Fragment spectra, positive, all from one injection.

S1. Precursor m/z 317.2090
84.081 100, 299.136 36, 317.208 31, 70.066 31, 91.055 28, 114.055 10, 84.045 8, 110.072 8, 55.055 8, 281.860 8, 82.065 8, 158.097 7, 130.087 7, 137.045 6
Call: Ion C15H29N2O5+, likely [M+H]+ of C15H28N2O5; structure open. Class: Carboxylic acids and derivatives. A better scan would help confirm this. Retention 3.0 min.
Peaks:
317.208 precursor
158.097 C11H12N+ (C4H17NO5 lost)
137.045 C4H9O5+ (C11H20N2 lost)
130.087 C6H12NO2+ (C9H17NO3 lost)
114.055 C5H8NO2+
91.055 C7H7+
84.081 C5H10N+
84.045 C4H6NO+
82.065 C5H8N+
70.066 C4H8N+
55.055 C4H7+
Ranked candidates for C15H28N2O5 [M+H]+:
9-[[(5S)-5-amino-5-carboxypentyl]amino]-9-oxononanoic acid, NC(CCCCNC(=O)CCCCCCCC(=O)O)C(=O)O 0.30
9-[[(1S)-5-amino-1-carboxypentyl]amino]-9-oxononanoic acid, NCCCCC(NC(=O)CCCCCCCC(=O)O)C(=O)O (in silico) 0.12
none of these 0.58

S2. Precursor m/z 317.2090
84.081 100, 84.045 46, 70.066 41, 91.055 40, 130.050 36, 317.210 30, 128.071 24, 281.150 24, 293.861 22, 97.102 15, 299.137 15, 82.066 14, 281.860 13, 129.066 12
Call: Low-mass fragments fit 130.050 C5H8NO3+, 97.102 C7H13+, 91.055 C7H7+, 84.081 C5H10N+, 84.045 C4H6NO+, 82.066 C5H8N+, 70.066 C4H8N+. Retention 3.0 min.

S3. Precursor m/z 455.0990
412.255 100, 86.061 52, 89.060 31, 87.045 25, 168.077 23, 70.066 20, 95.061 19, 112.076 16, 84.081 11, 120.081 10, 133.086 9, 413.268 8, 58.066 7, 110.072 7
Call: Low-mass fragments fit 120.081 C8H10N+, 95.061 C5H7N2+, 89.060 C4H9O2+, 87.045 C4H7O2+, 86.061 C4H8NO+, 84.081 C5H10N+, 70.066 C4H8N+, 58.066 C3H8N+. Retention 2.9 min.

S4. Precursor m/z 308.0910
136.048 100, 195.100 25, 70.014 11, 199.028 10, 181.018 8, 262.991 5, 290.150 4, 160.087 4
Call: Ranked ion formulas (unconfirmed): C10H18N3O6S+ (75% of fragment height). Retention 3.0 min.

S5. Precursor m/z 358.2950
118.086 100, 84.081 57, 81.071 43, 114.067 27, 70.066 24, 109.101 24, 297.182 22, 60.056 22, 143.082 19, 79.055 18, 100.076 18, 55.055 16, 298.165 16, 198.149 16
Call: Tentative composition C20H40NO4+. Retention 3.0 min.
Peaks:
198.149 C11H20NO2+ (C9H20O2 lost)
118.086 C5H12NO2+
109.101 C8H13+
100.076 C5H10NO+
84.081 C5H10N+
81.071 C6H9+
79.055 C6H7+
70.066 C4H8N+
55.055 C4H7+

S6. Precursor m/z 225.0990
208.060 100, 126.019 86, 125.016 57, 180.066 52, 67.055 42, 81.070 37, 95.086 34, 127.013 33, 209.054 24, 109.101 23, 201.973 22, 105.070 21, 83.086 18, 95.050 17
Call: Low-mass fragments fit 126.019 C5H4NO3+, 109.101 C8H13+, 105.070 C8H9+, 95.086 C7H11+, 83.086 C6H11+, 81.070 C6H9+, 67.055 C5H7+. Retention 3.0 min.

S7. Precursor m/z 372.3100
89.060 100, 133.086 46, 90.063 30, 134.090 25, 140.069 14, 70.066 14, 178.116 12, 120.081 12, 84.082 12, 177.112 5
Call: Tentative composition C21H42NO4+. A better scan would help confirm this. Retention 3.0 min.
Peaks:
120.081 C8H10N+
84.082 C5H10N+
70.066 C4H8N+

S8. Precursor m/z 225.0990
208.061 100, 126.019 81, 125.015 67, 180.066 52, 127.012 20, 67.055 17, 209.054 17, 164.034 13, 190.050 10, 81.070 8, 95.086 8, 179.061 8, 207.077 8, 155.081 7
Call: Low-mass fragments fit 126.019 C5H4NO3+, 95.086 C7H11+, 81.070 C6H9+, 67.055 C5H7+. Retention 3.0 min.

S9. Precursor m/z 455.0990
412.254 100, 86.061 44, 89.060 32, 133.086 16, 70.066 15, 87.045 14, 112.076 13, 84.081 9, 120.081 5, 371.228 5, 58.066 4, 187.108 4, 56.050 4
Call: Low-mass fragments fit 89.060 C4H9O2+, 87.045 C4H7O2+, 86.061 C4H8NO+, 84.081 C5H10N+, 70.066 C4H8N+. Retention 2.9 min.

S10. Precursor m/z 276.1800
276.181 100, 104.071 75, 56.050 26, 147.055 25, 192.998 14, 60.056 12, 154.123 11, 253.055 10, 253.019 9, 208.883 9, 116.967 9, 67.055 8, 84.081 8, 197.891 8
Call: Ion C13H26NO5+, likely [M+H]+ of C13H25NO5; structure open. A better scan would help confirm this. Retention 2.9 min.
Peaks:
276.181 precursor
154.123 C9H16NO+ (C4H10O4 lost)
104.071 C4H10NO2+ (C9H16O3 lost)
84.081 C5H10N+ (C8H16O5 lost)
67.055 C5H7+
56.050 C3H6N+
Ranked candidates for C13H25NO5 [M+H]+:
3-hydroxydecanoyl serine, CCCCCCCC(O)CC(=O)NC(CO)C(=O)O 0.19
none of these 0.81

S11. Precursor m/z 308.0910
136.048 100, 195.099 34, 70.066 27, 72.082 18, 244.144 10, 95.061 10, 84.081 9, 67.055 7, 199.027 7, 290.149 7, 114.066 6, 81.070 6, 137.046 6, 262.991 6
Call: Low-mass fragments fit 95.061 C5H7N2+, 84.081 C5H10N+, 81.070 C6H9+, 72.082 C4H10N+, 70.066 C4H8N+, 67.055 C5H7+. Ranked ion formulas (unconfirmed): C10H18N3O6S+ (78% of fragment height). Retention 3.0 min.

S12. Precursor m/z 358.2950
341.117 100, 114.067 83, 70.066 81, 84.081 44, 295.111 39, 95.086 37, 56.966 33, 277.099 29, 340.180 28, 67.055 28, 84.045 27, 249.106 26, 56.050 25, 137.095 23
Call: Tentative composition C20H40NO4+. Retention 3.0 min.
Peaks:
137.095 C9H13O+
95.086 C7H11+
67.055 C5H7+

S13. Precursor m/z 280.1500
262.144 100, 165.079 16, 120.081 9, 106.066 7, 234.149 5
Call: Likely inorganic or metal-containing ion. A better scan would help confirm this. Retention 3.0 min.

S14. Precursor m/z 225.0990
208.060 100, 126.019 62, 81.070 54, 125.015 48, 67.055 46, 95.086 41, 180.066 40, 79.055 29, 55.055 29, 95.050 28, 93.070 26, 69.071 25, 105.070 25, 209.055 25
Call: Low-mass fragments fit 126.019 C5H4NO3+, 105.070 C8H9+, 95.086 C7H11+, 93.070 C7H9+, 81.070 C6H9+, 79.055 C6H7+, 69.071 C5H9+, 67.055 C5H7+, 55.055 C4H7+. Retention 3.0 min.

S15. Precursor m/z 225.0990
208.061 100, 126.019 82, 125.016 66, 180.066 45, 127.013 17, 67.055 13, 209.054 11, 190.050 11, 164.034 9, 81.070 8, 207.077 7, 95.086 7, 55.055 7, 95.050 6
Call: Low-mass fragments fit 126.019 C5H4NO3+, 95.086 C7H11+, 81.070 C6H9+, 67.055 C5H7+, 55.055 C4H7+. Retention 3.0 min.

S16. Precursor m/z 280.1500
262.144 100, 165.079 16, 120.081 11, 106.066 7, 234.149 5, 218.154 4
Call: Likely inorganic or metal-containing ion. A better scan would help confirm this. Retention 3.0 min.

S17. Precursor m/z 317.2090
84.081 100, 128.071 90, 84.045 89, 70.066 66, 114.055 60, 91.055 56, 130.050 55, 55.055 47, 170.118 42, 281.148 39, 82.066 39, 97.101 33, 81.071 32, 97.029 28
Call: Tentative composition C15H29N2O5+. Retention 3.0 min.
Peaks:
170.118 C9H16NO2+ (C6H13NO3 lost)
130.050 C5H8NO3+ (C10H21NO2 lost)
128.071 C6H10NO2+ (C9H19NO3 lost)
114.055 C5H8NO2+
97.101 C7H13+
97.029 C5H5O2+
91.055 C7H7+
84.081 C5H10N+
84.045 C4H6NO+
82.066 C5H8N+
81.071 C6H9+
70.066 C4H8N+
55.055 C4H7+

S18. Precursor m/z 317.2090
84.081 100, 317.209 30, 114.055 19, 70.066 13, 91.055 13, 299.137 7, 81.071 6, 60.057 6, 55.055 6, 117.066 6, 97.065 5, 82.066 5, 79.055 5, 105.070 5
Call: Tentative composition C15H29N2O5+. Retention 2.9 min.
Peaks:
317.209 precursor
117.066 C4H9N2O2+
114.055 C5H8NO2+
105.070 C8H9+
97.065 C6H9O+
91.055 C7H7+
84.081 C5H10N+
82.066 C5H8N+
81.071 C6H9+
79.055 C6H7+
70.066 C4H8N+
55.055 C4H7+
Ranked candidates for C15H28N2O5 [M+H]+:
9-[[(5S)-5-amino-5-carboxypentyl]amino]-9-oxononanoic acid, NC(CCCCNC(=O)CCCCCCCC(=O)O)C(=O)O 0.34
9-[[(1S)-5-amino-1-carboxypentyl]amino]-9-oxononanoic acid, NCCCCC(NC(=O)CCCCCCCC(=O)O)C(=O)O (in silico) 0.08
none of these 0.58

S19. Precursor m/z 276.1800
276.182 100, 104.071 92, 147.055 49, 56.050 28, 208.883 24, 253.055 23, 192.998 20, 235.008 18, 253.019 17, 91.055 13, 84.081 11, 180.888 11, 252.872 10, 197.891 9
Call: The ion is C13H26NO5+. A better scan would help confirm this. Retention 2.9 min.

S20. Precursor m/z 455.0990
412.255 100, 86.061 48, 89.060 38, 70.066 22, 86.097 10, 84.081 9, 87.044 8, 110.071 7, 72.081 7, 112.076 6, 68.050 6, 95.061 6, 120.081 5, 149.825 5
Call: Low-mass fragments fit 120.081 C8H10N+, 95.061 C5H7N2+, 89.060 C4H9O2+, 87.044 C4H7O2+, 86.097 C5H12N+, 86.061 C4H8NO+, 84.081 C5H10N+, 72.081 C4H10N+, 70.066 C4H8N+, 68.050 C4H6N+. Retention 3.0 min.

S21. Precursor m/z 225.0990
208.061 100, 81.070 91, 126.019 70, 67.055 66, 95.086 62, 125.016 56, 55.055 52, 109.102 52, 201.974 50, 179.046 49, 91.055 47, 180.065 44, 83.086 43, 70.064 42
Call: Low-mass fragments fit 126.019 C5H4NO3+, 109.102 C8H13+, 95.086 C7H11+, 91.055 C7H7+, 83.086 C6H11+, 81.070 C6H9+, 67.055 C5H7+, 55.055 C4H7+. Retention 2.9 min.

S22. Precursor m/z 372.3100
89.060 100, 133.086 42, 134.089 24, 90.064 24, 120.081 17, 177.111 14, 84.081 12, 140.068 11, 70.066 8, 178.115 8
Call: Tentative composition C21H42NO4+. A better scan would help confirm this. Retention 3.0 min.
Peaks:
120.081 C8H10N+
84.081 C5H10N+
70.066 C4H8N+

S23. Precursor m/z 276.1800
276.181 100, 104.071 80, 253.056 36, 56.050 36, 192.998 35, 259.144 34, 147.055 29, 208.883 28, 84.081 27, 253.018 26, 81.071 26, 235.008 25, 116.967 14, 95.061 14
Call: The ion is C13H26NO5+. A better scan would help confirm this. Retention 3.0 min.

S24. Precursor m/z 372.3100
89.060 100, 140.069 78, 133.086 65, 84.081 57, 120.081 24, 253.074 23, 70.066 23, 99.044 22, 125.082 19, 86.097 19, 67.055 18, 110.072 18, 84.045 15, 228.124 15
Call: Tentative composition C21H42NO4+. A better scan would help confirm this. Retention 3.0 min.
Peaks:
120.081 C8H10N+
99.044 C5H7O2+
86.097 C5H12N+
84.081 C5H10N+
84.045 C4H6NO+
70.066 C4H8N+
67.055 C5H7+

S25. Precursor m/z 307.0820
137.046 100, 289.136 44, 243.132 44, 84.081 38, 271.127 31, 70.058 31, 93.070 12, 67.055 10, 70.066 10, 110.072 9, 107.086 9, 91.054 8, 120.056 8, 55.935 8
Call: Low-mass fragments fit 93.070 C7H9+, 84.081 C5H10N+, 70.066 C4H8N+, 67.055 C5H7+. Retention 3.0 min.

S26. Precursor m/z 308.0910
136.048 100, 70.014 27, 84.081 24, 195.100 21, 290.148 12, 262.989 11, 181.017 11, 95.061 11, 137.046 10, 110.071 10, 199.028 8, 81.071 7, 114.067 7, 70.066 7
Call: Low-mass fragments fit 95.061 C5H7N2+, 84.081 C5H10N+, 81.071 C6H9+, 70.066 C4H8N+. Ranked ion formulas (unconfirmed): C10H18N3O6S+ (78% of fragment height); C12H15N5O3P+ (86% of fragment height). Retention 3.0 min.

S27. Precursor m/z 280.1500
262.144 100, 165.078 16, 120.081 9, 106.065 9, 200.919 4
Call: Likely inorganic or metal-containing ion. A better scan would help confirm this. Retention 2.9 min.

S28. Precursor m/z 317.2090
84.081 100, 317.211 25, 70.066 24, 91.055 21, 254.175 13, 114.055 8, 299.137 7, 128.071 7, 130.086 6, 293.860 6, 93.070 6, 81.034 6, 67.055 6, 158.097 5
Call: Tentative composition C15H29N2O5+. A better scan would help confirm this. Retention 3.0 min.
Peaks:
317.211 precursor
254.175 C14H24NO3+ (CH5NO2 lost)
158.097 C11H12N+ (C4H17NO5 lost)
130.086 C6H12NO2+ (C9H17NO3 lost)
128.071 C6H10NO2+ (C9H19NO3 lost)
114.055 C5H8NO2+
93.070 C7H9+
91.055 C7H7+
84.081 C5H10N+
81.034 C5H5O+
70.066 C4H8N+
67.055 C5H7+
Ranked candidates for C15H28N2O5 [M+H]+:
9-[[(5S)-5-amino-5-carboxypentyl]amino]-9-oxononanoic acid, NC(CCCCNC(=O)CCCCCCCC(=O)O)C(=O)O 0.25
9-[[(1S)-5-amino-1-carboxypentyl]amino]-9-oxononanoic acid, NCCCCC(NC(=O)CCCCCCCC(=O)O)C(=O)O (in silico) 0.06
none of these 0.69

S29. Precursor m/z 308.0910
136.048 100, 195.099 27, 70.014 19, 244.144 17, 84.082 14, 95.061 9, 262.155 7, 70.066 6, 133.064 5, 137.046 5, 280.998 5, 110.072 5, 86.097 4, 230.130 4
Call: Low-mass fragments fit 95.061 C5H7N2+, 84.082 C5H10N+, 70.066 C4H8N+. Retention 2.9 min.

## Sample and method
Species: Papio
Instrument: Q Exactive
Preparation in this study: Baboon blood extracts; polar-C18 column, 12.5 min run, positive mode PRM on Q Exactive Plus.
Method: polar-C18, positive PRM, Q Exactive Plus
Material: blood
Data set: Massive UTEP BB Pos PRM 04192019
